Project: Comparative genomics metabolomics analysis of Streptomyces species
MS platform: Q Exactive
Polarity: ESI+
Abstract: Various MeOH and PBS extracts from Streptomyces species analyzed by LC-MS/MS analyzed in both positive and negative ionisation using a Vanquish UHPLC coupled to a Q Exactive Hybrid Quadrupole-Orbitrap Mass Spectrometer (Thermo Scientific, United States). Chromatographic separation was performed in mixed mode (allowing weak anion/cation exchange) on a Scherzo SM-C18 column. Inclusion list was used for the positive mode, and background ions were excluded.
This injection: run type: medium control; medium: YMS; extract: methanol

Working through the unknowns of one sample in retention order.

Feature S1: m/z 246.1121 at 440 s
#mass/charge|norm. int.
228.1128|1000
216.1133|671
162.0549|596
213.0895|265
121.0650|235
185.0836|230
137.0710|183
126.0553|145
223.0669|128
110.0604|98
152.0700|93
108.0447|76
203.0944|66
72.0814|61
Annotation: Low-mass fragments fit 137.0710 C7H9N2O+, 126.0553 C6H8NO2+, 121.0650 C8H9O+, 110.0604 C6H8NO+, 108.0447 C6H6NO+, 72.0814 C4H10N+. Formula: undetermined. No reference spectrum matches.

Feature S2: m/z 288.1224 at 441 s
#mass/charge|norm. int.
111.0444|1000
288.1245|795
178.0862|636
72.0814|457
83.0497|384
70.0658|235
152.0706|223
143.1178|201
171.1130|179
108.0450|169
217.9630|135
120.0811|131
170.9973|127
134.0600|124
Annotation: Ion formula probably C16H18NO4+. This scan alone may not settle the call. Estimated probability 0.69.
Peak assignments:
- 288.1245: C16H18NO4+ precursor
- 178.0862: C10H12NO2+ loss of C6H6O2
- 152.0706: C8H10NO2+ loss of C8H8O2
- 134.0600: C8H8NO+ loss of C8H10O3
- 120.0811: C8H10N+ loss of C8H8O4
- 111.0444: C6H7O2+ loss of C10H11NO2
- 108.0450: C6H6NO+ loss of C10H12O3
- 83.0497: C5H7O+
- 72.0814: C4H10N+
- 70.0658: C4H8N+

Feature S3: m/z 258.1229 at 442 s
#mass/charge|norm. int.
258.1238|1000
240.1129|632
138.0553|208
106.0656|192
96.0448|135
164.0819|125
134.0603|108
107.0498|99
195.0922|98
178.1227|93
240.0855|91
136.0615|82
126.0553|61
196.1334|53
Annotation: Neutral losses: H2O to 240.1129. Candidate ion formulas, none certain: C14H16N3O2+ (score 0.74, explains 80%). The first would be C14H15N3O2 as [M+H]+. Under C14H16N3O2+: fragments: 240.1129 C14H14N3O+, 195.0922 C13H11N2+, 164.0819 C8H10N3O+, 138.0553 C7H8NO2+, 134.0603 C8H8NO+, 126.0553 C6H8NO2+, 107.0498 C7H7O+, 106.0656 C7H8N+, 96.0448 C5H6NO+. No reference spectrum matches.

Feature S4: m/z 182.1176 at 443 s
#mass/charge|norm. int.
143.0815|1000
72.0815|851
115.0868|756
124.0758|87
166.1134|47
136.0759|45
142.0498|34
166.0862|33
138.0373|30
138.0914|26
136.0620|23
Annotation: Ion C10H16NO2+, likely [M+H]+ of C10H15NO2; structure open. Much of the strong signal is not assigned to this ion.

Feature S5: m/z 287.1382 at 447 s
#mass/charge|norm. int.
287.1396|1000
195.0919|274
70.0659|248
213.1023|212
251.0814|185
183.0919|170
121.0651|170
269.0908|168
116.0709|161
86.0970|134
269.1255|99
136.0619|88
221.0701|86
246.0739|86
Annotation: Low-mass fragments fit 136.0619 C5H6N5+, 121.0651 C8H9O+, 116.0709 C5H10NO2+, 86.0970 C5H12N+. Formula: undetermined. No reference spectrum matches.

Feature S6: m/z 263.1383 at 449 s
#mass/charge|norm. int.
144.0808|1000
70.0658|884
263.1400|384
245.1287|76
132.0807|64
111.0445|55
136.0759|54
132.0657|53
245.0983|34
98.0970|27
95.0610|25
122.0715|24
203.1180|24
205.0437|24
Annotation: [M+H]+ of C14H18N2O3; a weak lead is Prolylyphenylalanine, O=C(O)C(Cc1ccccc1)NC(=O)C1CCCN1 or something close to it. This scan alone may not settle the call. Estimated probability 0.65.
Candidates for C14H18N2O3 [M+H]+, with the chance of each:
- Prolylyphenylalanine, O=C(O)C(Cc1ccccc1)NC(=O)C1CCCN1: 0.65
- other: 0.35
Peak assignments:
- 263.1400: C14H19N2O3+ precursor
- 245.1287: C14H17N2O2+ loss of H2O
- 144.0808: C10H10N+ loss of C4H9NO3
- 136.0759: C8H10NO+ loss of C6H9NO2
- 132.0807: C9H10N+ loss of C5H9NO3
- 132.0657: C5H10NO3+ loss of C9H9N
- 111.0445: C6H7O2+ loss of C8H12N2O
- 70.0658: C4H8N+ loss of C10H11NO3

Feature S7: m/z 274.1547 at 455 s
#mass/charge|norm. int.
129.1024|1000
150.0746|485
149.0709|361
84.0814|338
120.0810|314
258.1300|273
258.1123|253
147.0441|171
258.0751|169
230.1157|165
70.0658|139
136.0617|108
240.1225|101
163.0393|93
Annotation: Low-mass fragments fit 129.1024 C6H13N2O+, 120.0810 C8H10N+, 84.0814 C5H10N+. Formula: undetermined. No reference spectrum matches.

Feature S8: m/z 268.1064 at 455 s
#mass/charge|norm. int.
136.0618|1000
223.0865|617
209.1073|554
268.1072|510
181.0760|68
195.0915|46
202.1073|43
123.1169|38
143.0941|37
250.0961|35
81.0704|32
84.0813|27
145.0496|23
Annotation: Neutral losses: CH3NO to 223.0865. Low-mass fragments fit 136.0618 C5H6N5+. Formula: undetermined. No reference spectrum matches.
